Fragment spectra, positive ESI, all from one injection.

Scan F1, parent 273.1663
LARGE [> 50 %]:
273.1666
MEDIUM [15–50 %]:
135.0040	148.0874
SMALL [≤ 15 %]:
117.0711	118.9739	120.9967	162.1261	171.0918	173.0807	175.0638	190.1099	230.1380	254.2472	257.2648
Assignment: No annotation. tR 11.8 min.

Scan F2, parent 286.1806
LARGE [> 50 %]:
175.0628 [C10H9NO2+•]	186.0547 [C11H8NO2+]
MEDIUM [15–50 %]:
176.0682	188.0683	286.1788 [precursor]
SMALL [≤ 15 %]:
146.0596 [C9H8NO+]	147.0683 [C9H9NO+•]	159.0674	161.0458	174.0530	187.0605	189.0809	200.0689	282.2961
Assignment: Likely formula C18H23NO2 ([M+H]+, ion C18H24NO2+). A better scan would help confirm this. Confidence 0.80. tR 9.7 min.
Candidates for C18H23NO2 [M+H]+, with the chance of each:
  1-hydroxy-2-(non-1-en-1-yl)quinolin-4-one, CCCCCCCC=Cc1cc(=O)c2ccccc2n1O, p=17%
  none of these, p=83%

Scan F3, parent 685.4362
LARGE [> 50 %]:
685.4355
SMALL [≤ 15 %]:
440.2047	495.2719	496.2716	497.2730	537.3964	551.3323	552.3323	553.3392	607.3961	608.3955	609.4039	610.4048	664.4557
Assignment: Best ion formula, uncertain: C42H63NaO4P+. Another ion of the same compound would help confirm this. tR 10.8 min.

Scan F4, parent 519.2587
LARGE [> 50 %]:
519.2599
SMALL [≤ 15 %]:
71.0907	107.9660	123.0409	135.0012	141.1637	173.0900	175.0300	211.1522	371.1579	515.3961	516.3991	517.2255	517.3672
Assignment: Small ions: 141.1637 C10H21+. tR 11.1 min.

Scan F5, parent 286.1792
LARGE [> 50 %]:
175.0633 [C10H9NO2+•]	186.0548 [C11H8NO2+]
MEDIUM [15–50 %]:
146.0618	147.0684 [C9H9NO+•]	187.0615	188.0710 [C11H10NO2+ loss of C7H14]	189.0772	286.1791 [precursor]
SMALL [≤ 15 %]:
103.0139	135.0026	157.0630	176.0632	200.0688	202.0885
Assignment: Likely formula C18H23NO2 ([M+H]+, ion C18H24NO2+). Confidence 0.83. tR 9.7 min.
Candidates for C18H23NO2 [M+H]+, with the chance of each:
  1-hydroxy-2-(non-1-en-1-yl)quinolin-4-one, CCCCCCCC=Cc1cc(=O)c2ccccc2n1O, p=38%
  none of these, p=62%

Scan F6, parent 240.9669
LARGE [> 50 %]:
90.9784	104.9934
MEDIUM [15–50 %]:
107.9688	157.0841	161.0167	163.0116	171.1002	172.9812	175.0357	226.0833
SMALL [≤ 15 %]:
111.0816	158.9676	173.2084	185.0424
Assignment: Unassigned. tR 11.3 min.

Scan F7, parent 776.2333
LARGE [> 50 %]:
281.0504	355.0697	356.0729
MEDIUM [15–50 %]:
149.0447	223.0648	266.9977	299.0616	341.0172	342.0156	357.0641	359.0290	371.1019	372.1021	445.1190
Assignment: Small ions: 149.0447 C5H9O5+. tR 9.9 min.

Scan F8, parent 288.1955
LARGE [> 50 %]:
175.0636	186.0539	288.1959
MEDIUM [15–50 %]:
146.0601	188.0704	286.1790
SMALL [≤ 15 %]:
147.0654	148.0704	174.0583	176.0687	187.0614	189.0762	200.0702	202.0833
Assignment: The ion is C18H26NO2+. A better scan would help confirm this. tR 9.4 min.

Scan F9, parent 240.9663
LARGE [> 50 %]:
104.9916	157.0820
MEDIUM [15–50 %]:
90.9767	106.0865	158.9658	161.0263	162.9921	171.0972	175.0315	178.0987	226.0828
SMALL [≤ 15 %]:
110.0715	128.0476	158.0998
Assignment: No confident match or formula. tR 11.2 min.

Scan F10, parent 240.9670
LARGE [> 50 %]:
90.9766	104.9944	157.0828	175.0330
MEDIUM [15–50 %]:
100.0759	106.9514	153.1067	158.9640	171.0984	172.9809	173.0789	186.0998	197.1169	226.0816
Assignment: Unknown. tR 11.3 min.

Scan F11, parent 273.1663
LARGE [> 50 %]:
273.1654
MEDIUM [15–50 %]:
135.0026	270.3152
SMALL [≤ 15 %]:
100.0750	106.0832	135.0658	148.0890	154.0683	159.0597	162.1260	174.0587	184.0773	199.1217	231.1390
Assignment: Not annotated. tR 11.2 min.

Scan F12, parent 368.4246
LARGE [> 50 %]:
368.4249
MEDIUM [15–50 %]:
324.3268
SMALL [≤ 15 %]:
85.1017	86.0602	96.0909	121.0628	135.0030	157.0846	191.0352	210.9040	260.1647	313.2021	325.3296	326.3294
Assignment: Best ion formula, uncertain: C25H54N+. tR 10.1 min.

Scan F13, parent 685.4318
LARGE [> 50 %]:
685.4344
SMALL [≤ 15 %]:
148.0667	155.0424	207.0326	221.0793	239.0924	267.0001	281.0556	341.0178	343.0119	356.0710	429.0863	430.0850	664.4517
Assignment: Unassigned. tR 11.1 min.

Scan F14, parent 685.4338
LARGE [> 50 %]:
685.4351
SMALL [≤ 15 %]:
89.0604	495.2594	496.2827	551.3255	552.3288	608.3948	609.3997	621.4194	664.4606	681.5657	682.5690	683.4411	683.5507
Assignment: Neutral losses: CH2O2 + H2O to 621.4194. Small ions: 89.0604 C4H9O2+. Possible markers: 89.0604 (polyethylene glycol unit). tR 11.8 min.

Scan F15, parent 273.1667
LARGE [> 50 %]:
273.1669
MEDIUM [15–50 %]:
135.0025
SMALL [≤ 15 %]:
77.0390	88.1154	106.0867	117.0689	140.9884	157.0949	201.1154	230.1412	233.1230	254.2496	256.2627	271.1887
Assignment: Small ions: 106.0867 C4H12NO2+, 77.0390 C6H5+. tR 11.8 min.

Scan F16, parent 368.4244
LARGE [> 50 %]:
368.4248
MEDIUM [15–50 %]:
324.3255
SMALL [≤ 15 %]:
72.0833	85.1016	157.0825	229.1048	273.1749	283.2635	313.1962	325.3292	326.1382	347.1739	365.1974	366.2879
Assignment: Best ion formula, uncertain: C25H54N+. tR 10.7 min.

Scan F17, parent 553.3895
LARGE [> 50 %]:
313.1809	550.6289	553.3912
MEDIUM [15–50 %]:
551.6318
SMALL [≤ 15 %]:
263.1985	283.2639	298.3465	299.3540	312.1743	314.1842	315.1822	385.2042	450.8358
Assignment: Best ion formula, uncertain: C30H58NaO5S+. tR 10.0 min.

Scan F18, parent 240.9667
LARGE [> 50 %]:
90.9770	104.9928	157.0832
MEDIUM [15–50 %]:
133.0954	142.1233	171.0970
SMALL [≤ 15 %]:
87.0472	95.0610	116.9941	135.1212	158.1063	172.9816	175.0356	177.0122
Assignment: Unassigned. tR 11.6 min.

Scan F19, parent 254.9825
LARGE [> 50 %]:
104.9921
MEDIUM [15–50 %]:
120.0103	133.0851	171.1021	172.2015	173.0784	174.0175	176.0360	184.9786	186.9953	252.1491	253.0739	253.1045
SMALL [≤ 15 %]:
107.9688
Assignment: Unassigned. tR 11.9 min.

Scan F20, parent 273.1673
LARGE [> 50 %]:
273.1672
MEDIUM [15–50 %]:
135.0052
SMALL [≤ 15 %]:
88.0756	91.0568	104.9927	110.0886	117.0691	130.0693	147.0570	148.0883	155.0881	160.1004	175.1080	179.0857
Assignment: Small ions: 88.0756 C4H10NO+. tR 11.8 min.

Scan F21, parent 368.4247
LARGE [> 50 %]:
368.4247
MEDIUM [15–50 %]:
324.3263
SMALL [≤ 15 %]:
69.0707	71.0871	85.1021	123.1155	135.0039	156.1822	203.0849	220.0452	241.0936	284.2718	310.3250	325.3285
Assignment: Best ion formula, uncertain: C25H54N+. tR 10.2 min.

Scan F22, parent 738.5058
LARGE [> 50 %]:
120.9675	164.0088 [C2H8NNaO4P+]
MEDIUM [15–50 %]:
575.5060	597.4826	738.5065 [precursor]
SMALL [≤ 15 %]:
166.0165	213.1138	413.1965	467.3761	576.5085	598.4933 [C33H70NNaO4P+]	615.5078	695.4668	696.4651
Assignment: Tentatively the lipid PE 34:2 (C39H74NO8P, [M+Na]+). Another ion of the same compound would help confirm this. Confidence 0.66. tR 9.5 min.

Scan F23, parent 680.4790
LARGE [> 50 %]:
495.2654 [C30H40O4P+]	551.3268 [C34H48O4P+]	607.3899 [C38H56O4P+ loss of C4H11N]	663.4524 [C42H64O4P+ loss of NH3]
MEDIUM [15–50 %]:
439.2054	496.2669	552.3339	608.3935	664.4565
SMALL [≤ 15 %]:
440.2089	553.3308	609.3986	665.4568	677.4697
Assignment: Likely Tris(2,4-di-tert-butylphenyl)phosphate, CC(C)(C)c1ccc(OP(=O)(Oc2ccc(C(C)(C)C)cc2C(C)(C)C)Oc2ccc(C(C)(C)C)cc2C(C)(C)C)c(C(C)(C)C)c1 (C42H63O4P, [M+NH4]+). Confidence 0.80. tR 10.8 min.
Candidates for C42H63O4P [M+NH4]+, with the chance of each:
  Tris(2,4-di-tert-butylphenyl)phosphate, CC(C)(C)c1ccc(OP(=O)(Oc2ccc(C(C)(C)C)cc2C(C)(C)C)Oc2ccc(C(C)(C)C)cc2C(C)(C)C)c(C(C)(C)C)c1, p=80%
  none of these, p=20%

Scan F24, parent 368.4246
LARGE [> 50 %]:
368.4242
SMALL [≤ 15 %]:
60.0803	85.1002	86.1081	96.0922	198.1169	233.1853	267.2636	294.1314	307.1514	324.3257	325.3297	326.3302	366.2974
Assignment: Best ion formula, uncertain: C25H54N+. tR 10.5 min.

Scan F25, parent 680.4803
LARGE [> 50 %]:
495.2668 [C30H40O4P+]	551.3298 [C34H48O4P+]	607.3925 [C38H56O4P+ loss of C4H11N]	663.4555 [C42H64O4P+ loss of NH3]
MEDIUM [15–50 %]:
439.2018 [C26H32O4P+]	496.2714	552.3313	608.3965	664.4545
SMALL [≤ 15 %]:
383.1451	440.2107	553.3381	609.3996	665.4600
Assignment: Likely Tris(2,4-di-tert-butylphenyl)phosphate, CC(C)(C)c1ccc(OP(=O)(Oc2ccc(C(C)(C)C)cc2C(C)(C)C)Oc2ccc(C(C)(C)C)cc2C(C)(C)C)c(C(C)(C)C)c1 (C42H63O4P, [M+NH4]+). Confidence 0.83. tR 10.8 min.
Candidates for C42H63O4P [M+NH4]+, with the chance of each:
  Tris(2,4-di-tert-butylphenyl)phosphate, CC(C)(C)c1ccc(OP(=O)(Oc2ccc(C(C)(C)C)cc2C(C)(C)C)Oc2ccc(C(C)(C)C)cc2C(C)(C)C)c(C(C)(C)C)c1, p=83%
  none of these, p=17%

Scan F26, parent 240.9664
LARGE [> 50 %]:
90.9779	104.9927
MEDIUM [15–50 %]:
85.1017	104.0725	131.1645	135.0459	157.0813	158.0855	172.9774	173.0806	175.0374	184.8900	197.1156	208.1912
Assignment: No annotation. tR 11.9 min.

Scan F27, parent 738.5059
LARGE [> 50 %]:
164.0081 [C2H8NNaO4P+]
MEDIUM [15–50 %]:
120.9670	575.5066	576.5096	597.4825	695.4608 [C37H69NaO8P+ loss of C2H5N]	738.5049 [precursor]
SMALL [≤ 15 %]:
145.9971 [C2H6NNaO3P+]	184.0759 [C12H10NO+]	441.2359	519.2631	598.4861	599.4908	696.4697
Assignment: Best ion formula, uncertain: C39H74NNaO8P+. Another ion of the same compound would help confirm this. Confidence 0.88. tR 9.5 min.

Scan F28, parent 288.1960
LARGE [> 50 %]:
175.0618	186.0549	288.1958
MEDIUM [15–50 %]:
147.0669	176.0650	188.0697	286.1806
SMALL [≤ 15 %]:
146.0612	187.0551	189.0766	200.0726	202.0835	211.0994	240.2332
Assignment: The ion is C18H26NO2+. A better scan would help confirm this. tR 9.7 min.

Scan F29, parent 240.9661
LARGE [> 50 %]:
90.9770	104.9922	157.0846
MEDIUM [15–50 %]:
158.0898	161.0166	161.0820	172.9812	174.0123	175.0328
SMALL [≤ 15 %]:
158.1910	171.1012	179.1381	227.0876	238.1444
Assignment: Unknown. tR 11.6 min.

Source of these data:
Sample origin: Pseudomonas aeruginosa
Acquired on: maXis
Study design: Example dataset for a feature-based molecular networking protocol for metabolite annotation, using LC-MS/MS data from Pseudomonas aeruginosa PA14.
Run details: method: Bruker maXis LC-MS/MS; strain: PA14
Project: MIMB Feature Based Molecular Networking for Metabolite Annotation Sample Data
